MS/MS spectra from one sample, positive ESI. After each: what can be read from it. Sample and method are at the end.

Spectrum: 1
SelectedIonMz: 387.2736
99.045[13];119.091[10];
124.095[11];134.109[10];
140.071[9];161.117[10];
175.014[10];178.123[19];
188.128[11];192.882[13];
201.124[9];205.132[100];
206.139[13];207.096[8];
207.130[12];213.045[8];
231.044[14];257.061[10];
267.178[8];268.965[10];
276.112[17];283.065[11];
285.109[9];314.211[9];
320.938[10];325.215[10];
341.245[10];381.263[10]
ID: Ion formula C20H36N4NaO2+; adduct and structure open. This scan alone may not settle the call. It comes off at 248 s.

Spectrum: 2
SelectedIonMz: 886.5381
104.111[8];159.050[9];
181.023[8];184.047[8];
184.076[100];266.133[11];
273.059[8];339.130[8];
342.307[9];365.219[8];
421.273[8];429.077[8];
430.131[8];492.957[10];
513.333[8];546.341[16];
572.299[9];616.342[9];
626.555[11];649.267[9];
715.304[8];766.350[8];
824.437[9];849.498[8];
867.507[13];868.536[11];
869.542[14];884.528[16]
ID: Ion formula probably C46H81NO13P+. This scan alone may not settle the call. It comes off at 443 s.
Possible structures for C46H80NO13P [M+H]+ (probability): 0.09 CCCCCC(O)C=CC1OC(O)CC(O)C1CC=CCCCC(=O)OC(COC(=O)CCCCCCCCc1oc(CCC)c(C)c1C)COP(=O)([O-])OCC[N+](C)(C)C; 0.08 CCCCCC(O)C=CC1OC(O)CC(O)C1CC=CCCCC(=O)OCC(COP(=O)([O-])OCC[N+](C)(C)C)OC(=O)CCCCCCCCc1oc(CCC)c(C)c1C; 0.04 CCCCCC(O)C=CC1C(O)CC(O)C1CC(=O)CCCCC(=O)OC(COC(=O)CCCCCCCCc1oc(CCC)c(C)c1C)COP(=O)([O-])OCC[N+](C)(C)C; 0.03 CCCCCC(O)C=CC1C(O)CC(O)C1CC(=O)CCCCC(=O)OCC(COP(=O)([O-])OCC[N+](C)(C)C)OC(=O)CCCCCCCCc1oc(CCC)c(C)c1C; 0.76 something else

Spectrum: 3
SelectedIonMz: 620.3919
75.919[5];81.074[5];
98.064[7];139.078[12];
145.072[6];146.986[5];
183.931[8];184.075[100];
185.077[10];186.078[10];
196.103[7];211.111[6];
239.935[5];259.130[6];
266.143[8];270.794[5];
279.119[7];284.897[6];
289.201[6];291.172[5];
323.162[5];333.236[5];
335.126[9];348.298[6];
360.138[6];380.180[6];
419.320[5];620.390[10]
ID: Ion formula probably C31H59NO9P+. Likely class: Glycerophospholipids. It comes off at 444 s.

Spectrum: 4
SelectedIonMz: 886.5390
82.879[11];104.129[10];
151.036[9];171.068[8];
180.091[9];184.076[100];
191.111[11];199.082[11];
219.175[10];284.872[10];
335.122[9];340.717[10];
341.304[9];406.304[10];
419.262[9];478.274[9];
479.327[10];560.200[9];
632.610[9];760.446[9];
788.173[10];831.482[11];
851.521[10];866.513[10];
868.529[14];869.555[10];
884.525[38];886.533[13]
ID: Losses from the precursor: H2O to 868.529. Ion formula probably C46H81NO13P+. This scan alone may not settle the call. It comes off at 446 s.
Possible structures for C46H80NO13P [M+H]+ (probability): 0.10 CCCCCC(O)C=CC1OC(O)CC(O)C1CC=CCCCC(=O)OC(COC(=O)CCCCCCCCc1oc(CCC)c(C)c1C)COP(=O)([O-])OCC[N+](C)(C)C; 0.09 CCCCCC(O)C=CC1OC(O)CC(O)C1CC=CCCCC(=O)OCC(COP(=O)([O-])OCC[N+](C)(C)C)OC(=O)CCCCCCCCc1oc(CCC)c(C)c1C; 0.04 CCCCCC(O)C=CC1C(O)CC(O)C1CC(=O)CCCCC(=O)OC(COC(=O)CCCCCCCCc1oc(CCC)c(C)c1C)COP(=O)([O-])OCC[N+](C)(C)C; 0.04 CCCCCC(O)C=CC1C(O)CC(O)C1CC(=O)CCCCC(=O)OCC(COP(=O)([O-])OCC[N+](C)(C)C)OC(=O)CCCCCCCCc1oc(CCC)c(C)c1C; 0.73 something else

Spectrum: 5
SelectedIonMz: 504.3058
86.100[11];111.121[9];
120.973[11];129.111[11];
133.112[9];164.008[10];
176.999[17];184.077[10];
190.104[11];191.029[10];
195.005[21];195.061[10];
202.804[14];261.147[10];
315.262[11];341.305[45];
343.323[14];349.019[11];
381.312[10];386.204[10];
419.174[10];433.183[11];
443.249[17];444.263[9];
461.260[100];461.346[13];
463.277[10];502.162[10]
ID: Ion formula C23H48NNaO7P+; adduct and structure open. It comes off at 446 s.

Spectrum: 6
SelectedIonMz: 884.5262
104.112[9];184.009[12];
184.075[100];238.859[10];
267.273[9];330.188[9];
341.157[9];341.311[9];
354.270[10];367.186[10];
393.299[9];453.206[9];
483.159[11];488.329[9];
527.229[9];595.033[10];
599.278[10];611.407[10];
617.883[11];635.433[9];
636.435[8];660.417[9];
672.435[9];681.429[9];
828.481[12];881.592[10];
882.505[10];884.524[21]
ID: Ion formula probably C46H79NO13P+. This scan alone may not settle the call. It comes off at 457 s.

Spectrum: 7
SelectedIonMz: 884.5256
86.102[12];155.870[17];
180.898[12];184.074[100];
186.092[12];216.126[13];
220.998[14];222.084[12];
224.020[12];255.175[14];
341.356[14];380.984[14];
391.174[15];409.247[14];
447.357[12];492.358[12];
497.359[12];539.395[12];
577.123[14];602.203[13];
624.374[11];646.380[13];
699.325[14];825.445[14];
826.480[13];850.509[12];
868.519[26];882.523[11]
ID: Ion formula probably C46H79NO13P+. This scan alone may not settle the call. It comes off at 471 s.

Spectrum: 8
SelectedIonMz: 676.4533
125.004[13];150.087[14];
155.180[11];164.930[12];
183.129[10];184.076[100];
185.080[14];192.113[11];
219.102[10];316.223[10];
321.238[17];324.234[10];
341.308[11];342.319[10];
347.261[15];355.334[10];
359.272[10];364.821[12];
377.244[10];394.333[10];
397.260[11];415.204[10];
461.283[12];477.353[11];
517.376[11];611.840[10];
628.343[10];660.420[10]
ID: Ion formula probably C35H67NO9P+. Likely class: Glycerophospholipids. It comes off at 481 s.

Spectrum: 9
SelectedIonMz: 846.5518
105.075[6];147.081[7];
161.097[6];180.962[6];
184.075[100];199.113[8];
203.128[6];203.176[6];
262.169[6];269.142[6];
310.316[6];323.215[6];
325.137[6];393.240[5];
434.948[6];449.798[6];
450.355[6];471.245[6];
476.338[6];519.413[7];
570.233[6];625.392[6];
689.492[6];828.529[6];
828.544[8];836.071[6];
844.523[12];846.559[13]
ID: Ion formula probably C44H81NO12P+. This scan alone may not settle the call. It comes off at 482 s.

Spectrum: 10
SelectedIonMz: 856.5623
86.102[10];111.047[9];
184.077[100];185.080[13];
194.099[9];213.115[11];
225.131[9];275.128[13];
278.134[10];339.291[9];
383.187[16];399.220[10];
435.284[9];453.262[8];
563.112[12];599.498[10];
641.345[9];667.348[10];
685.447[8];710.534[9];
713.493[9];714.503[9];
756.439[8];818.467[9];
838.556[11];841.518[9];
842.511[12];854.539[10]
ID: Losses from the precursor: H2O to 838.556. Ion formula probably C46H81NO11P+. The selected precursor is its M+2 isotope peak. It comes off at 484 s.

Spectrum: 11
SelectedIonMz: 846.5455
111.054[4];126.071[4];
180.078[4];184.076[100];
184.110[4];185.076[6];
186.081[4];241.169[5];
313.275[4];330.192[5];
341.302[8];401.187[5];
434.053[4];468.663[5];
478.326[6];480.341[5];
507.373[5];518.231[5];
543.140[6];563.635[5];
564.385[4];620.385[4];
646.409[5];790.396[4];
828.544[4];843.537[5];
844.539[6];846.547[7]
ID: C44H81NO12P+; most likely C44H80NO12P as [M+H]+. No structure assigned. It comes off at 492 s.

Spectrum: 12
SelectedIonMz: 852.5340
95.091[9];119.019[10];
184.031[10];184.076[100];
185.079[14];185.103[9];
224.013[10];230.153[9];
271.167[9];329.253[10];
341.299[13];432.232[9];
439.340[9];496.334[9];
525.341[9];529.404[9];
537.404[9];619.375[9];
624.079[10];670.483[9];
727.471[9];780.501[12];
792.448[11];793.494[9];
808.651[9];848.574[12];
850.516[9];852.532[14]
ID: Ion formula probably C46H79NO11P+. This scan alone may not settle the call. It comes off at 500 s.

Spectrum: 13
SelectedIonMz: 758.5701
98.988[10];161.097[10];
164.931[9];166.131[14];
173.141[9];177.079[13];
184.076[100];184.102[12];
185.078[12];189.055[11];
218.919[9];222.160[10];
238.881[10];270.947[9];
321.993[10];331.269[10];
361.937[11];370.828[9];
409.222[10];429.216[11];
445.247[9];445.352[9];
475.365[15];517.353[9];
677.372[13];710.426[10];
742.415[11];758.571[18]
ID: C42H81NO8P+; most likely C42H80NO8P as [M+H]+. No structure assigned. It comes off at 507 s.

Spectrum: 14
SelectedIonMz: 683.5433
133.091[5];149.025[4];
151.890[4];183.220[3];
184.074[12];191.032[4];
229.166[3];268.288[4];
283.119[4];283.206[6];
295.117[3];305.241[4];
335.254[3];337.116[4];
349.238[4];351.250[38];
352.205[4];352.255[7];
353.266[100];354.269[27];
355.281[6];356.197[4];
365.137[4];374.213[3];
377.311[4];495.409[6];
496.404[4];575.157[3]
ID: Ion formula C38H76NaO8+; adduct and structure open. This scan alone may not settle the call. It comes off at 510 s.

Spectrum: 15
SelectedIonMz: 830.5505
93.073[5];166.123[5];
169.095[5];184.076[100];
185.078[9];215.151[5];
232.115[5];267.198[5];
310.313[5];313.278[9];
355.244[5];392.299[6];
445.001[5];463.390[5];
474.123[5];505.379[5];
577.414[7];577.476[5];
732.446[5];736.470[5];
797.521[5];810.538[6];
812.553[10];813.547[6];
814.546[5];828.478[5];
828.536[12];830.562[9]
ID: Ion formula probably C44H81NO11P+. Likely class: Glycerophospholipids. It comes off at 512 s.

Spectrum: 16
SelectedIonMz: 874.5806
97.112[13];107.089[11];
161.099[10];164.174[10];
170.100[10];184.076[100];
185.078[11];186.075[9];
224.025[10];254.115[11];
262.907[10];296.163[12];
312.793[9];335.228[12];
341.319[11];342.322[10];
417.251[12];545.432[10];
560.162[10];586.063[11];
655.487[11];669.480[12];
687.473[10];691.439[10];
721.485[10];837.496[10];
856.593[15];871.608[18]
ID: Ion formula probably C46H85NO12P+. It comes off at 515 s.

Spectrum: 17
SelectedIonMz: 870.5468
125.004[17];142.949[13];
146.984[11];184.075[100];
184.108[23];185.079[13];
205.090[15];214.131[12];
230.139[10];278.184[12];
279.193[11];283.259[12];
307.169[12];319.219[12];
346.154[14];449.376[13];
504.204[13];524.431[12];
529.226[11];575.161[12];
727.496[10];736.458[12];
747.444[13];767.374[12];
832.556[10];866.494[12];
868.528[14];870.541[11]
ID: Ion formula probably C46H81NO12P+. Likely class: Glycerophospholipids. It comes off at 517 s.

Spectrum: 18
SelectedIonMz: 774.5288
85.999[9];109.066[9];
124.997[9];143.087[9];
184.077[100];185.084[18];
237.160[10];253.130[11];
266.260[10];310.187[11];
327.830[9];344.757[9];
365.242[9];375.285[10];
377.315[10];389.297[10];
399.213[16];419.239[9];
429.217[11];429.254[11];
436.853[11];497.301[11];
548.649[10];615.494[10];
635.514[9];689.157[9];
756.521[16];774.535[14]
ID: Losses from the precursor: H2O to 756.521. Ion formula probably C41H77NO10P+. It comes off at 534 s.

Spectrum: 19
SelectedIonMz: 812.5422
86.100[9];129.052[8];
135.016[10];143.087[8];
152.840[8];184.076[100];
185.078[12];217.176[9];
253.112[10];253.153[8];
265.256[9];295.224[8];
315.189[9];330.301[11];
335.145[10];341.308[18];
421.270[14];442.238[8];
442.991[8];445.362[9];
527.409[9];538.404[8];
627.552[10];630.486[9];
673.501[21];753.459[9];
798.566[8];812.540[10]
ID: C44H79NO10P+; most likely C44H78NO10P as [M+H]+. No structure assigned. Likely class: Glycerophospholipids. It comes off at 539 s.

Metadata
Source: Mus musculus
MS platform: maXis
Preparation in this study: Tissue and swab extracts in ethanol-water (9:1) or methanol-water (1:1) with sulfa drug internal standards; reverse phase C18 LC-MS, ESI positive, maXis impact HD QTOF.
Study design: Metabolomes of organs from germ-free and specific pathogen free female mice were profiled to see how the microbiota shapes the chemistry of many body sites. Tissues were extracted with ethanol-water or methanol-water, with blanks and pooled mixes included.
Extract: methanol-water (1:1)
Health: healthy
Sex: female
Genotype: specific pathogen free
Method: extraction methanol-water (1:1); C18 positive ESI
Dataset: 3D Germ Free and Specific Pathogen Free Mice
Keywords: mouse
Repository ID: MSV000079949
